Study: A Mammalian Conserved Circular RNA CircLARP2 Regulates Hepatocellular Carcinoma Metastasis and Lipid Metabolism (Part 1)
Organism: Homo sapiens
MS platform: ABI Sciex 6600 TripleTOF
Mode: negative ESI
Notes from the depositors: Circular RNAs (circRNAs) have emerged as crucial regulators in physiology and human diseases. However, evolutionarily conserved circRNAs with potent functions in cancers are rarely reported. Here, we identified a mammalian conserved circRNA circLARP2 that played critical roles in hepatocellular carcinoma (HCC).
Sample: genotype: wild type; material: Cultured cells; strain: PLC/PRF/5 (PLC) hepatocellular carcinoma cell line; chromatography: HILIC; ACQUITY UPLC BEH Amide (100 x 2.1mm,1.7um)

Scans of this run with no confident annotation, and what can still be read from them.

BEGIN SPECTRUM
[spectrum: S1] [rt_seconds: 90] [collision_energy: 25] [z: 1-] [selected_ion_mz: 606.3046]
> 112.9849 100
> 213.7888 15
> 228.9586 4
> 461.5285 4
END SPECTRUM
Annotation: A weak lead: LPE 19:1, C24H48NO7P, [M+CF3COO]-. This ion alone may not settle the call.

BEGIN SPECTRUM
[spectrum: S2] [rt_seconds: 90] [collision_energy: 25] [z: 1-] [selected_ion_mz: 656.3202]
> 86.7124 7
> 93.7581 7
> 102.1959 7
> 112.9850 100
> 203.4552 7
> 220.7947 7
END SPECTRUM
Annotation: Tentative composition C30H52NNaO11P-. This ion alone may not settle the call.

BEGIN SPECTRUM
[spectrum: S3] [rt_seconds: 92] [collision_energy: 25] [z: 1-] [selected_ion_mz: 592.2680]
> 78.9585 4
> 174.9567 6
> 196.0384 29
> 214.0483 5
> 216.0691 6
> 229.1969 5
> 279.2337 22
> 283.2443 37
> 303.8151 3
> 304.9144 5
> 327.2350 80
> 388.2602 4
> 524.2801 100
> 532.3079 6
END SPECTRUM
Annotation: A weak lead: LPE 22:6, C27H44NO7P, [M-H+HCOONa]-. This ion alone may not settle the call.

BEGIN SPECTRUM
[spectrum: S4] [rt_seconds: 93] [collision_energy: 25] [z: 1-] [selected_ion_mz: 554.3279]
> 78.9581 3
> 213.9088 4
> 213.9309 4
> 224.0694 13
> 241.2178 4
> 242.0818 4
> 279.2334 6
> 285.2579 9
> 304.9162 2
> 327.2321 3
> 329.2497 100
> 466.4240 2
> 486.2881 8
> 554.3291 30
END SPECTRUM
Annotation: Ion C29H49NO7P-, likely [M-H]- of C29H50NO7P; structure open. Likely class: Glycerophospholipids.
Structure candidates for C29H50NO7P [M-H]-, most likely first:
- CCCCCC=CCC=CCC=CCC=CCC=CCCC(=O)OCC(O)COP(=O)(O)OCCN(C)C (in silico), p=19%
- not listed, p=81%

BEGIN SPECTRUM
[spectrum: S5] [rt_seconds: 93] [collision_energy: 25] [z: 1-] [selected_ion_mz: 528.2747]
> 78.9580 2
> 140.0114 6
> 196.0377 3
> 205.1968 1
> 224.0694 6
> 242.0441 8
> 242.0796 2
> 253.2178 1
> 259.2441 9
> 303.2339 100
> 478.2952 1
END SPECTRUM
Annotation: Ion C26H43NO8P-, likely [M-H]- of C26H44NO8P; structure open.
Structure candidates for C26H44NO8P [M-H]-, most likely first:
- CCCCCC=CCC=CCC=CCC=CCCCC(=O)OC(COC=O)COP(=O)(O)OCCN (in silico), p=12%
- CCCCCC=CCC=CCC=CCC=CCCCC(=O)OCC(COP(=O)(O)OCCN)OC=O (in silico), p=6%
- not listed, p=82%

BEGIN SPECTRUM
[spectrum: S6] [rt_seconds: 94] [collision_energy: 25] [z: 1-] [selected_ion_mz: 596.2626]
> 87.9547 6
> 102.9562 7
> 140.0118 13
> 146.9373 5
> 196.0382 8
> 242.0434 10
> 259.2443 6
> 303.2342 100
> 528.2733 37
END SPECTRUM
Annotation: Ion C27H44NNaO10P-, likely [M-H+HCOONa]- of C26H44NO8P; structure open. This ion alone may not settle the call.

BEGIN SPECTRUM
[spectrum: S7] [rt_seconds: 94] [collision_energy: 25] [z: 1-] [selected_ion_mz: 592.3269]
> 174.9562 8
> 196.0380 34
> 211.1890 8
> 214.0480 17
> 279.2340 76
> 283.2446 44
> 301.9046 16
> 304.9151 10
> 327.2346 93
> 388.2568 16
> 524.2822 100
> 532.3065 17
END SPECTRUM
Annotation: Tentative composition C28H51NO10P-. A better scan would help confirm this. The spectrum may be mixed.

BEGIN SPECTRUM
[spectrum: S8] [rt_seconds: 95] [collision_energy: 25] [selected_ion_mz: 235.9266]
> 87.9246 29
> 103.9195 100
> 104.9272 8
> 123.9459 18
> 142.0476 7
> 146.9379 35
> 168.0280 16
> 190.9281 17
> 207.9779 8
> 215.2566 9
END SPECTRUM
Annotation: Reads as inorganic or metal-containing ion.
